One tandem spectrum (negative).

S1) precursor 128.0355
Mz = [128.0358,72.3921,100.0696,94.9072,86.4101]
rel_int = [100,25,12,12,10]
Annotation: Ion formula C5H6NO3-; adduct and structure open. This scan alone may not settle the call. Retention time: 28.2 min. Energy setting: 37.

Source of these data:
Species: Mus musculus
MS platform: Thermo Q Exactive Plus Orbitrap
Study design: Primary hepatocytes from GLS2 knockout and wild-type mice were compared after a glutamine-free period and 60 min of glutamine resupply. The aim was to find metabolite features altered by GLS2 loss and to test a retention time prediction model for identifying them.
Sample metadata: treatment: 5 mM glutamine resupply after glutamine-free medium; time: 60 min after glutamine; material: primary hepatocytes; genotype: wild type; chromatography: Other; HILICpak VT50 2D column (150 mm x 2.0 mm, 5 µm particle size, Shodex, Japan)
Title: GLS2KO vs WT mouse hepatocytes
Accession: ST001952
